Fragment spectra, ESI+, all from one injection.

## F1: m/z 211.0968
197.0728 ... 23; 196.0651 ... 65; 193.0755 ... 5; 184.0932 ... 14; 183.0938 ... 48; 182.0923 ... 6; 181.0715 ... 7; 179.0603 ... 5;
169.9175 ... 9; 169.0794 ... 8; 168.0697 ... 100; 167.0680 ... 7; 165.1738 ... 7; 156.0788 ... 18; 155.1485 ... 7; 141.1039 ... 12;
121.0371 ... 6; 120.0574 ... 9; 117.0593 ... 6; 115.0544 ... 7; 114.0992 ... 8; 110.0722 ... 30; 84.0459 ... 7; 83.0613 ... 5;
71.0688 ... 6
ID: Ion formula probably C11H15O4+. This spectrum alone may not be enough to confirm it. Some main peaks are unassigned, so the spectrum may be mixed. Retention 102 s.

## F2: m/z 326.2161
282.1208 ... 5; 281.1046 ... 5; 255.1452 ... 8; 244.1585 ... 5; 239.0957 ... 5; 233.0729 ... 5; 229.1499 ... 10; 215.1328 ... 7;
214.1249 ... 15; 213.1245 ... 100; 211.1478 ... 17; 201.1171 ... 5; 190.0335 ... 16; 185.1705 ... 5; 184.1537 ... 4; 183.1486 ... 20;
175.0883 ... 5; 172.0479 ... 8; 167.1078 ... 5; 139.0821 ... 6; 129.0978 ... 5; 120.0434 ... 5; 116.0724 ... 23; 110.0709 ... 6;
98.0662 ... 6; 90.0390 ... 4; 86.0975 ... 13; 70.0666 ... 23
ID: Ion formula probably C21H28NO2+. A better scan would help confirm this. Some main peaks are unassigned, so the spectrum may be mixed. Retention 120 s.

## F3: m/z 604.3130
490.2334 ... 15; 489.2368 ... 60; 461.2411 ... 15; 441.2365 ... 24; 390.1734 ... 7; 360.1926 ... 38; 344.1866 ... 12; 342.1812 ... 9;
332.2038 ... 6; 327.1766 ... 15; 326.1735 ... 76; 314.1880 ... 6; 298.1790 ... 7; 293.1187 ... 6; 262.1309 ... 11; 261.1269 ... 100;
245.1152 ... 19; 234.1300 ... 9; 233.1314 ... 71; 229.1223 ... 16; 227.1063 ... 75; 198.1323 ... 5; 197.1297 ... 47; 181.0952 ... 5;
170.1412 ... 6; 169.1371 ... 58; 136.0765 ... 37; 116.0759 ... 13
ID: Ion formula probably C29H43N6O8+. The selected precursor is its M+1 isotope peak. Retention 137 s.

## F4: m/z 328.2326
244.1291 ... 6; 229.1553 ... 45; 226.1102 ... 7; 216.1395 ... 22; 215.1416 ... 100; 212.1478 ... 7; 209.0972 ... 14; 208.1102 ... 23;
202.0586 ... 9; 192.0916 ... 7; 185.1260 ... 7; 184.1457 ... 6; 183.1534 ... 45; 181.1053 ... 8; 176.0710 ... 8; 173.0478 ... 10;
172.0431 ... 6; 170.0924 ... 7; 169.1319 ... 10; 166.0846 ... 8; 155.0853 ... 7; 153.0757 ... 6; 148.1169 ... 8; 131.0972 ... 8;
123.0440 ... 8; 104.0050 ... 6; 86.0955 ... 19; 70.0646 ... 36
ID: Ion formula probably C14H34NO7+. This spectrum alone may not be enough to confirm it. Some main peaks are unassigned, so the spectrum may be mixed. Retention 137 s.

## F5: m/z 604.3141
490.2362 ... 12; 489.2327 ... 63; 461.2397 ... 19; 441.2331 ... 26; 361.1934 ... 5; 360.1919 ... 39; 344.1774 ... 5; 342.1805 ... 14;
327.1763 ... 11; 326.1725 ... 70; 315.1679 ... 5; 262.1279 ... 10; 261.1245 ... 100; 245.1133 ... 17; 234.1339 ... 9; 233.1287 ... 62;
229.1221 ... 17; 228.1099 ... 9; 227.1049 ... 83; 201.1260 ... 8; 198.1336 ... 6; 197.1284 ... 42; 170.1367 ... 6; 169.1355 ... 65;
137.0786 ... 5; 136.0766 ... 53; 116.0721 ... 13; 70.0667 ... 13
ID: Tentatively CC(C)C(N)C(=O)N1CCCC1C(=O)NC(Cc1ccc(O)cc1)C(=O)N1CCCC1C(=O)NC(CCC(N)=O)C(=O)O or a related isomer (C29H42N6O8, [M+H]+). Class: Polypeptides. The selected precursor is its M+1 isotope peak. Retention 139 s.

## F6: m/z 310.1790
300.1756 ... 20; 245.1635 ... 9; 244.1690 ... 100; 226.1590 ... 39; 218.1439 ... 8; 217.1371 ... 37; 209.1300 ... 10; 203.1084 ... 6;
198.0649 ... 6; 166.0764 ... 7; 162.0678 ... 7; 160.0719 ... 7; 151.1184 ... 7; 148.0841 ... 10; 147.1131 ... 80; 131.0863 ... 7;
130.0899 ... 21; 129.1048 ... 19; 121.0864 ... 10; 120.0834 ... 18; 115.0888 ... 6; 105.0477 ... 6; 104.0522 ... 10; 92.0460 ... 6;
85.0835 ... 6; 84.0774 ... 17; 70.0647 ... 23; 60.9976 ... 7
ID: Ion formula probably C15H24N3O4+. This spectrum alone may not be enough to confirm it. Retention 143 s.

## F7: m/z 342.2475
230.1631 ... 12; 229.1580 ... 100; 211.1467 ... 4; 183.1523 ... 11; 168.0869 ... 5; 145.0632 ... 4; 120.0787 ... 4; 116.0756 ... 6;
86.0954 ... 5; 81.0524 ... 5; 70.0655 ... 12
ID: Ion formula probably C22H32NO2+. A better scan would help confirm this. Retention 146 s.
Peak assignments: 229.1580 C16H21O+; 211.1467 C16H19+; 145.0632 C10H9O+; 86.0954 C5H12N+; 70.0655 C4H8N+

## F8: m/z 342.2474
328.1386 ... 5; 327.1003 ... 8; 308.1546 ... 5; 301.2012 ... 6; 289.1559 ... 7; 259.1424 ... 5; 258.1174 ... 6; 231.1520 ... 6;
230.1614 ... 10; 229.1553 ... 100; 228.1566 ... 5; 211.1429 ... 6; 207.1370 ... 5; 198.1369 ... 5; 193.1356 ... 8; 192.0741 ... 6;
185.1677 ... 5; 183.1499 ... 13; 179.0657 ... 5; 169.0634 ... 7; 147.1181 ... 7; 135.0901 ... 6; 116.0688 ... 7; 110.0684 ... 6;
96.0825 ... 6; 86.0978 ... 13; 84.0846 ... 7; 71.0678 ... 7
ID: Ion formula probably C22H32NO2+. A better scan would help confirm this. Some main peaks are unassigned, so the spectrum may be mixed. Retention 148 s.

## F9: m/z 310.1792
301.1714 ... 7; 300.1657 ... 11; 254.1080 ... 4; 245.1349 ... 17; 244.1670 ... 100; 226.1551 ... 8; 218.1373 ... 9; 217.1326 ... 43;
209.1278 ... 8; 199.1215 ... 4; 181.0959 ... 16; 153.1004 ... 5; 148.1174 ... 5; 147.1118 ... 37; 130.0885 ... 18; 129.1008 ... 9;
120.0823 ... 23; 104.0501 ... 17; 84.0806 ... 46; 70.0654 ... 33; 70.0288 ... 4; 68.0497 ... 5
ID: Ion formula probably C15H24N3O4+. This spectrum alone may not be enough to confirm it. Retention 151 s.
Peak assignments: 244.1670 C11H22N3O3+; 226.1551 C11H20N3O2+; 217.1326 C13H17N2O+; 209.1278 C11H17N2O2+; 199.1215 C13H15N2+; 181.0959 C9H13N2O2+; 153.1004 C8H13N2O+; 147.1118 C6H15N2O2+; 129.1008 C6H13N2O+; 120.0823 C8H10N+; 104.0501 C7H6N+; 84.0806 C5H10N+; 70.0654 C4H8N+; 70.0288 C3H4NO+; 68.0497 C4H6N+
Chance of each structure for C15H23N3O4 [M+H]+: 0.47 Pro-Pro-Pro, O=C(O)C1CCCN1C(=O)C1CCCN1C(=O)C1CCCN1; 0.53 something else

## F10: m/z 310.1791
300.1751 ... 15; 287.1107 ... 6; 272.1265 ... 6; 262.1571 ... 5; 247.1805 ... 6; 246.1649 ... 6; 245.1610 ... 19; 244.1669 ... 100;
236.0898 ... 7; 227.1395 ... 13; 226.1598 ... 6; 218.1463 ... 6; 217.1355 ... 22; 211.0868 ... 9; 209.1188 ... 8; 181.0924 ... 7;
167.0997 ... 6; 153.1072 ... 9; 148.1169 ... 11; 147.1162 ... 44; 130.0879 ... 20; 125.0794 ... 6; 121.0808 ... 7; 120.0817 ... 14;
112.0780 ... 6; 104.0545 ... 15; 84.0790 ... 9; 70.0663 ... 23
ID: Ion formula probably C15H24N3O4+. This spectrum alone may not be enough to confirm it. Retention 154 s.
Peak assignments: 262.1571 C14H20N3O2+; 244.1669 C11H22N3O3+; 236.0898 C12H14NO4+; 227.1395 C11H19N2O3+; 217.1355 C13H17N2O+; 211.0868 C13H11N2O+; 209.1188 C12H17O3+; 147.1162 C11H15+; 130.0879 C6H12NO2+; 120.0817 C8H10N+; 84.0790 C5H10N+; 70.0663 C4H8N+
Chance of each structure for C15H23N3O4 [M+H]+: 0.41 Pro-Pro-Pro, O=C(O)C1CCCN1C(=O)C1CCCN1C(=O)C1CCCN1; 0.59 something else

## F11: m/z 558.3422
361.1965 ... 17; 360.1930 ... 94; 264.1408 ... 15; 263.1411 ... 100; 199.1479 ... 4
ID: Ion formula probably C28H44N7O5+. This ion alone may not settle the call. Retention 164 s.
Peak assignments: 360.1930 C19H26N3O4+; 199.1479 C15H19+

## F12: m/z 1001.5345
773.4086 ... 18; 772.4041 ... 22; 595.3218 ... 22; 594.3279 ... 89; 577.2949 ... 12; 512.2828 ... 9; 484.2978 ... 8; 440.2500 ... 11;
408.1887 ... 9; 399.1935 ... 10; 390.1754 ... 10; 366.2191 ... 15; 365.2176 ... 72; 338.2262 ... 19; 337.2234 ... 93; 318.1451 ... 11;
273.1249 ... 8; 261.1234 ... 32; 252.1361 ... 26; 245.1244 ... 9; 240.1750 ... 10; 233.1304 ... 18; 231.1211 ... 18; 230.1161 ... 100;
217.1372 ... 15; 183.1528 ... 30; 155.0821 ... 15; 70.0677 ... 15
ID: Ion formula probably C47H73N10O14+. This spectrum alone may not be enough to confirm it. Retention 173 s.
Peak assignments: 155.0821 C7H11N2O2+
Chance of each structure for C47H72N10O14 [M+H]+: 0.23 CC(C)CC(NC(=O)C(NC(=O)C1CCCN1C(=O)C(CCC(=O)O)NC(=O)C(CCC(N)=O)NC(=O)C(N)Cc1ccc(O)cc1)C(C)C)C(=O)NCC(=O)N1CCCC1C(=O)NC(C(=O)O)C(C)C; 0.77 something else

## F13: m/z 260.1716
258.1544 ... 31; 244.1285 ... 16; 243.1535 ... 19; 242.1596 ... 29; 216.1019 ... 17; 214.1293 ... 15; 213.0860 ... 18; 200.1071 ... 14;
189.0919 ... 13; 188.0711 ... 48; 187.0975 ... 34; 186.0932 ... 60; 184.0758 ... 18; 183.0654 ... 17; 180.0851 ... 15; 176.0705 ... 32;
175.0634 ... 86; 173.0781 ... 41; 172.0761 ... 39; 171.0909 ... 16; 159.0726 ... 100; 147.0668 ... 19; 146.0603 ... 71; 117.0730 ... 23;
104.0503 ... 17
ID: Likely calcium adduct ion: CaC15H26N+. A better scan would help confirm this. Retention 177 s.

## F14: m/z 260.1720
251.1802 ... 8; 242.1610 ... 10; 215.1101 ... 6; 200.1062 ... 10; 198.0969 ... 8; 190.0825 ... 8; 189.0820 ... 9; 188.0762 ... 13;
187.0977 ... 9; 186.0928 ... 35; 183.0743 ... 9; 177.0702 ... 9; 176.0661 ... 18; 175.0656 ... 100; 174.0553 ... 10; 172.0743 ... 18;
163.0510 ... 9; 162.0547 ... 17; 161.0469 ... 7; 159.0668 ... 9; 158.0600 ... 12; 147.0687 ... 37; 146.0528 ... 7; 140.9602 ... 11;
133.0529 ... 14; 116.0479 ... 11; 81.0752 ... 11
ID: Likely calcium adduct ion: CaC15H26N+. A better scan would help confirm this. Retention 179 s.

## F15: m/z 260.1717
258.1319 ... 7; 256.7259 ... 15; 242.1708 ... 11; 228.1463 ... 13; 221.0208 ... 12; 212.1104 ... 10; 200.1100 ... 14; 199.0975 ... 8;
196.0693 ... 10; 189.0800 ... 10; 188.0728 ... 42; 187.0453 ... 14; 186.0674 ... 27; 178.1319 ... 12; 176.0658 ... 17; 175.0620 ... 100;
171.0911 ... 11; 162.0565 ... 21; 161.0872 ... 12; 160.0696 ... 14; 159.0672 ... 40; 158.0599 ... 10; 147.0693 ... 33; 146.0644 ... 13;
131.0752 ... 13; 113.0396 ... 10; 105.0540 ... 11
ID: Likely calcium adduct ion: CaC15H26N+. A better scan would help confirm this. Retention 181 s.

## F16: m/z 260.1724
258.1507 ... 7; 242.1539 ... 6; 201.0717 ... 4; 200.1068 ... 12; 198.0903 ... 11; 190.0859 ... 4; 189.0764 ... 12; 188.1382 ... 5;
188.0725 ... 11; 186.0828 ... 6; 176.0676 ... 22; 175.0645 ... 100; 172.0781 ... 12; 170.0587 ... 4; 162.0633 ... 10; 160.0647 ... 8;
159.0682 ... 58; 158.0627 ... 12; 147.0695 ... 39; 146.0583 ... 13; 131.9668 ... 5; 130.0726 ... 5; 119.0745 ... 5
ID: Likely calcium adduct ion: CaC15H26N+. A better scan would help confirm this. Retention 191 s.

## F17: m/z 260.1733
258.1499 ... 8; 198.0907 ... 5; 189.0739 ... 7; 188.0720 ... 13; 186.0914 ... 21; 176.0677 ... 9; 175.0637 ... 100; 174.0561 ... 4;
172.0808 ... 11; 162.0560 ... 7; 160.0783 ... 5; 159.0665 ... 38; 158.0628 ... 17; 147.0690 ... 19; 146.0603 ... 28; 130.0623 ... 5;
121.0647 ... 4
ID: Likely calcium adduct ion: CaC15H26N+. Retention 199 s.

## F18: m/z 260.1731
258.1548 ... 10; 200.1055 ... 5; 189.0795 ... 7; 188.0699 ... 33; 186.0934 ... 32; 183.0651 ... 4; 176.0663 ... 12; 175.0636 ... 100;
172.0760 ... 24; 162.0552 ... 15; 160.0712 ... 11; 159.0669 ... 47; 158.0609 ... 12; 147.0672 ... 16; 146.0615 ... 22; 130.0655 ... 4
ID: Likely calcium adduct ion: CaC15H26N+. Retention 201 s.

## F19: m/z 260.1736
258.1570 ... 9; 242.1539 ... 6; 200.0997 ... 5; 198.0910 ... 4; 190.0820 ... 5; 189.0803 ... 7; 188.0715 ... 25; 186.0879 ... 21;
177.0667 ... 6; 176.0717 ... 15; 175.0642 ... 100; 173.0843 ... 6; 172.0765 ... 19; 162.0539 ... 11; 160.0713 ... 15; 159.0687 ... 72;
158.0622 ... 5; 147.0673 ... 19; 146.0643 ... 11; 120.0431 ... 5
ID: Likely calcium adduct ion: CaC15H26N+. A better scan would help confirm this. Retention 208 s.

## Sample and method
Species: Pseudomonas aeruginosa
MS platform: microTOF LC
Strain: PA14
Extract: ethyl acetate/methanol
Genotype: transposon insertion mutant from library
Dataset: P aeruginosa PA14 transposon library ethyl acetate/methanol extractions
